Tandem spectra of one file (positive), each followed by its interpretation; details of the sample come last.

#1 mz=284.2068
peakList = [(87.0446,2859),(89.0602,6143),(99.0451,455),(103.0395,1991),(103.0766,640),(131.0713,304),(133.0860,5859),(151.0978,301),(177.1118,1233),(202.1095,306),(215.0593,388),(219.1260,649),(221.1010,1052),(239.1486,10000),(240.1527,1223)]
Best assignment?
Tentatively 3,6,9,12,15-Pentaoxaheptadecan-1-ol, CCOCCOCCOCCOCCOCCO (C12H26O6, [M+NH4]+). Class: Organooxygen compounds. Elutes at 1.2 min.
Structure candidates for C12H26O6 [M+NH4]+, most likely first: 3,6,9,12,15-Pentaoxaheptadecan-1-ol, CCOCCOCCOCCOCCOCCO (0.52) | none of these (0.48)
Fragment ions: 87.0446 C4H7O2+ | 89.0602 C4H9O2+ | 103.0395 C4H7O3+ | 239.1486 C10H23O6+ (loss of C2H7N)

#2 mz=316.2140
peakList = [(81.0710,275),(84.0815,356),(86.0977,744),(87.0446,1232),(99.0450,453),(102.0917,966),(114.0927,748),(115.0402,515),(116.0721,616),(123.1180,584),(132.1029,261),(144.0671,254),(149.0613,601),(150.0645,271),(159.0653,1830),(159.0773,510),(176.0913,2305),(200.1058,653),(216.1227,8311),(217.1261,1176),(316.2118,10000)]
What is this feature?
Tentatively COC(=O)CCC(=O)OCCN1C(C)(C)CC(O)CC1(C)C (C16H29NO5, [M+H]+). Elutes at 1.0 min.
Structure candidates for C16H29NO5 [M+H]+, most likely first: COC(=O)CCC(=O)OCCN1C(C)(C)CC(O)CC1(C)C (0.62) | C=C(CC(=O)OC)OOCCN1C(C)(C)CC(O)CC1(C)C (0.06) | COC(=O)CCC(=O)OCCN1C(C)(C)CCC(O)C1(C)C (0.03) | none of these (0.29)
Fragment ions: 84.0815 C5H10N+ | 87.0446 C4H7O2+ | 99.0450 C5H7O2+ | 102.0917 C5H12NO+ | 159.0653 C7H11O4+ | 176.0913 C7H14NO4+ | 216.1227 C10H18NO4+ | 316.2118 C16H30NO5+ precursor

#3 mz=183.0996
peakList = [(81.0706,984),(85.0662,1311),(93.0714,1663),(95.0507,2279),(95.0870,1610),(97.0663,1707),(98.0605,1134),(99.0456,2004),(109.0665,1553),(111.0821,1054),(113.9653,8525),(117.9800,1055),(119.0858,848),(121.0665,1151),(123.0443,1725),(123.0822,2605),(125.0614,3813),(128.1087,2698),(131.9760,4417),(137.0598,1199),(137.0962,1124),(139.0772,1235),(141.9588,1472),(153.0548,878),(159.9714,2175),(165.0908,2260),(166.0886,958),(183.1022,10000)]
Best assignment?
By mass alone: 123.0443 C7H7O2+. Elutes at 1.1 min.

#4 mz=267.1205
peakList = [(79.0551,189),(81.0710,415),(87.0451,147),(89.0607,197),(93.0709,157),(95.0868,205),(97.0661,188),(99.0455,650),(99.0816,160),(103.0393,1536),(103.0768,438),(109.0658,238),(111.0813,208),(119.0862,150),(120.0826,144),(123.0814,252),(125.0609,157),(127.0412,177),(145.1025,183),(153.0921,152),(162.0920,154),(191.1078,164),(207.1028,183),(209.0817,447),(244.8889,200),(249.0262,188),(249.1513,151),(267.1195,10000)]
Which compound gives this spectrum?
Best ion formula, uncertain: C12H20NaO5+. This spectrum alone may not be enough to confirm it. Elutes at 1.2 min.

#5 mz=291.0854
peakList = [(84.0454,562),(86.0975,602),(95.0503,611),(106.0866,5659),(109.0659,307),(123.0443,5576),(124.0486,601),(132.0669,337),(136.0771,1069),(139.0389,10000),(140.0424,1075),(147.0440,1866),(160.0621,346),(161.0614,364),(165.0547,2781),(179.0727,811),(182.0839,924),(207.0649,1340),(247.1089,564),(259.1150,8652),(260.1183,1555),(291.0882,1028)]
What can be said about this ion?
[M+H]+ of C15H14O6, probably epicatechin, Oc1cc(O)c2c(c1)OC(c1ccc(O)c(O)c1)C(O)C2. Class: Flavonoids. Elutes at 1.2 min.
Structure candidates for C15H14O6 [M+H]+, most likely first: epicatechin, Oc1cc(O)c2c(c1)OC(c1ccc(O)c(O)c1)C(O)C2 (0.79) | Oc1cc(O)c(CC2OC2c2ccc(O)c(O)c2)c(O)c1 (0.03) | none of these (0.18)
Fragment ions: 123.0443 C7H7O2+ | 139.0389 C7H7O3+ | 147.0440 C9H7O2+ | 165.0547 C9H9O3+ | 207.0649 C11H11O4+ (loss of C4H4O2) | 291.0882 C15H15O6+ precursor

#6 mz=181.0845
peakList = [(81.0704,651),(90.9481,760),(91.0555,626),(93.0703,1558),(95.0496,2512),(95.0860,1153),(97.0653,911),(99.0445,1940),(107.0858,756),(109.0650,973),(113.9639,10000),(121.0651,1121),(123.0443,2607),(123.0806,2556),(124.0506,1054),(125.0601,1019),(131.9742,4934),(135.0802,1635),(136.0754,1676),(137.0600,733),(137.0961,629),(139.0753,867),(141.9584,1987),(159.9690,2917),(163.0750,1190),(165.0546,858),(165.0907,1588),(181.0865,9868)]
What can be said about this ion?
Mass differences fit H2O to 163.0750, CH2O2 to 135.0802. By mass alone: 125.0601 C7H9O2+, 123.0806 C8H11O+, 123.0443 C7H7O2+, 121.0651 C8H9O+, 109.0650 C7H9O+, 107.0858 C8H11+, 99.0445 C5H7O2+, 97.0653 C6H9O+, 95.0860 C7H11+, 95.0496 C6H7O+, 93.0703 C7H9+, 81.0704 C6H9+. Elutes at 1.2 min.

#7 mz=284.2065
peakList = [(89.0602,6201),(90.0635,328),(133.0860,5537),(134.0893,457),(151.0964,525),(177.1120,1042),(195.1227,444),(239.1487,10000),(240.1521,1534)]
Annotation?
Tentatively 3,6,9,12,15-Pentaoxaheptadecan-1-ol, CCOCCOCCOCCOCCOCCO (C12H26O6, [M+NH4]+). Class: Organooxygen compounds. Elutes at 1.1 min.
Structure candidates for C12H26O6 [M+NH4]+, most likely first: 3,6,9,12,15-Pentaoxaheptadecan-1-ol, CCOCCOCCOCCOCCOCCO (0.55) | none of these (0.45)
Fragment ions: 89.0602 C4H9O2+ | 151.0964 C6H15O4+ | 195.1227 C8H19O5+ (loss of C4H11NO) | 239.1487 C10H23O6+ (loss of C2H7N)

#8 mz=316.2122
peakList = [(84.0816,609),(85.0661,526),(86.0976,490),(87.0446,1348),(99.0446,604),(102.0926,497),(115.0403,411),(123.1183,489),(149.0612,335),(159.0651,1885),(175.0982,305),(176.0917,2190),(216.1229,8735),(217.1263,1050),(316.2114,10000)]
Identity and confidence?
Tentatively COC(=O)CCC(=O)OCCN1C(C)(C)CC(O)CC1(C)C (C16H29NO5, [M+H]+). Elutes at 1.1 min.
Structure candidates for C16H29NO5 [M+H]+, most likely first: COC(=O)CCC(=O)OCCN1C(C)(C)CC(O)CC1(C)C (0.63) | C=C(CC(=O)OC)OOCCN1C(C)(C)CC(O)CC1(C)C (0.06) | COC(=O)CCC(=O)OCCN1C(C)(C)CCC(O)C1(C)C (0.03) | none of these (0.28)
Fragment ions: 84.0816 C5H10N+ | 87.0446 C4H7O2+ | 99.0446 C5H7O2+ | 159.0651 C7H11O4+ | 176.0917 C7H14NO4+ | 216.1229 C10H18NO4+ | 316.2114 C16H30NO5+ precursor

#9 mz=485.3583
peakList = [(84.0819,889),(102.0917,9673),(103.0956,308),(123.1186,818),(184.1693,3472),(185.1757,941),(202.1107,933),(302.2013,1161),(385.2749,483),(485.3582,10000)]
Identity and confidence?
Tentatively CC1(C)CC(OC(=O)CCC(=O)OC2CC(C)(C)N(CCO)C(C)(C)C2)CC(C)(C)N1CCO (C26H48N2O6, [M+H]+). A better scan would help confirm this. Elutes at 1.2 min.
Structure candidates for C26H48N2O6 [M+H]+, most likely first: CC1(C)CC(OC(=O)CCC(=O)OC2CC(C)(C)N(CCO)C(C)(C)C2)CC(C)(C)N1CCO (0.66) | CCON1C(C)(C)CC(OC(=O)CCC(=O)OC2CC(C)(C)N(OCC)C(C)(C)C2)CC1(C)C (0.04) | none of these (0.30)
Fragment ions: 102.0917 C5H12NO+ | 184.1693 C11H22NO+ | 385.2749 C25H37O3+ | 485.3582 C26H49N2O6+ precursor

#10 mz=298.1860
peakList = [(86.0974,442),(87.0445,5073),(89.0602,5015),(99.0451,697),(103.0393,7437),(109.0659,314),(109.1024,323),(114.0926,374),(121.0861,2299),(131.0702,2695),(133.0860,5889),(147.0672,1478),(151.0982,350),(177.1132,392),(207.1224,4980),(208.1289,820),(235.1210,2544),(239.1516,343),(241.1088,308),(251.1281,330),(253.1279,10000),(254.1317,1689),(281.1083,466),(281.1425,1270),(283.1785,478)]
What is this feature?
Best ion formula, uncertain: C12H28NO7+. Elutes at 1.2 min.
Fragment ions: 87.0445 C4H7O2+ | 89.0602 C4H9O2+ | 99.0451 C5H7O2+ | 103.0393 C4H7O3+ | 121.0861 C5H13O3+ | 131.0702 C6H11O3+ | 207.1224 C9H19O5+ (loss of C3H9NO2) | 253.1279 C10H21O7+ (loss of C2H7N)

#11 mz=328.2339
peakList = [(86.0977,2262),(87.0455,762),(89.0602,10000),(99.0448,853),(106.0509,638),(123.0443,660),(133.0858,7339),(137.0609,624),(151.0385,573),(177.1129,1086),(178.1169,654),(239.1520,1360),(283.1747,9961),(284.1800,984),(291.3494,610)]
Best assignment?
Tentatively CCOCCOCCOCCOCCOCCOCCO (C14H30O7, [M+NH4]+). Class: Organooxygen compounds. Elutes at 1.2 min.
Structure candidates for C14H30O7 [M+NH4]+, most likely first: CCOCCOCCOCCOCCOCCOCCO (0.61) | none of these (0.39)
Fragment ions: 89.0602 C4H9O2+ | 99.0448 C5H7O2+ | 123.0443 C7H7O2+ | 177.1129 C8H17O4+ | 283.1747 C12H27O7+ (loss of C2H7N)

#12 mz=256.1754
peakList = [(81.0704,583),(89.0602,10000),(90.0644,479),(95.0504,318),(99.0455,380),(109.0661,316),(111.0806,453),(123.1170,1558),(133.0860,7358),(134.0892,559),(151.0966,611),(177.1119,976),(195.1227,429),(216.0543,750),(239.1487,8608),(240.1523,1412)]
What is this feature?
[M+NH4]+ of C10H22O6, probably pentaethylene glycol, OCCOCCOCCOCCOCCO. Class: Organooxygen compounds. Elutes at 1.1 min.
Structure candidates for C10H22O6 [M+NH4]+, most likely first: pentaethylene glycol, OCCOCCOCCOCCOCCO (0.79) | none of these (0.21)
Fragment ions: 81.0704 C6H9+ | 89.0602 C4H9O2+ | 111.0806 C7H11O+ | 123.1170 C9H15+ | 151.0966 C6H15O4+ | 177.1119 C8H17O4+ (loss of C2H9NO2) | 195.1227 C8H19O5+ (loss of C2H7NO) | 239.1487 C10H23O6+ (loss of NH3)

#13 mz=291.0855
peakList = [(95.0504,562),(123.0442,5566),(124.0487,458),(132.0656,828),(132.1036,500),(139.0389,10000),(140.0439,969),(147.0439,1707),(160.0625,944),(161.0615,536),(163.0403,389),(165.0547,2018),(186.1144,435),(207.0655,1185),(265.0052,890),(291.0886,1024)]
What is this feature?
Best ion formula, uncertain: C15H15O6+. A better scan would help confirm this. Elutes at 1.0 min.
Fragment ions: 123.0442 C7H7O2+ | 139.0389 C7H7O3+ | 147.0439 C9H7O2+ | 165.0547 C9H9O3+ | 207.0655 C11H11O4+ (loss of C4H4O2) | 291.0886 C15H15O6+ precursor

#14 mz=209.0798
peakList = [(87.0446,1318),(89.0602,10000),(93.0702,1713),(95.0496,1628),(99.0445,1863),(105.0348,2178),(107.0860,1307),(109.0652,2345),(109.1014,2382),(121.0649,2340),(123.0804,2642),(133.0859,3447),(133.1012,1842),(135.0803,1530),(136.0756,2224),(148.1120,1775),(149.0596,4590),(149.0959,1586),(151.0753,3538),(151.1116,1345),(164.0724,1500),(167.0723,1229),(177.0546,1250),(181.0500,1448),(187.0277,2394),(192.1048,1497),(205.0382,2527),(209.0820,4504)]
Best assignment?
Best ion formula, uncertain: C11H13O4+. A better scan would help confirm this. Elutes at 1.1 min.
Fragment ions: 87.0446 C4H7O2+ | 89.0602 C4H9O2+ | 93.0702 C7H9+ | 95.0496 C6H7O+ | 99.0445 C5H7O2+ | 107.0860 C8H11+ | 109.0652 C7H9O+ | 109.1014 C8H13+ (loss of C3O4) | 121.0649 C8H9O+ (loss of C3H4O3) | 123.0804 C8H11O+ (loss of C3H2O3) | 135.0803 C9H11O+ (loss of C2H2O3) | 149.0596 C9H9O2+ (loss of C2H4O2) | 151.0753 C9H11O2+ (loss of C2H2O2) | 177.0546 C10H9O3+ (loss of CH4O) | 181.0500 C9H9O4+ (loss of C2H4) | 209.0820 C11H13O4+ precursor

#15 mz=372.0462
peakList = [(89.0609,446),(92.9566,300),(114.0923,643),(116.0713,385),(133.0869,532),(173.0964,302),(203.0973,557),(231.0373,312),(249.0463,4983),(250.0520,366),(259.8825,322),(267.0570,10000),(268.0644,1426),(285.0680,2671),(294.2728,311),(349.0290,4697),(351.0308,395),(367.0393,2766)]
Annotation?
By mass alone: 114.0923 C6H12NO+. Elutes at 1.1 min.

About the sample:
Source given for the study: environmental samples
Acquired on: Q Exactive
Preparation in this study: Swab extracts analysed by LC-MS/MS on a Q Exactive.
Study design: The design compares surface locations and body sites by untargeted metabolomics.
Material: car surface swab
Area: driver
Study: MS Human habitat Group 3
Keywords: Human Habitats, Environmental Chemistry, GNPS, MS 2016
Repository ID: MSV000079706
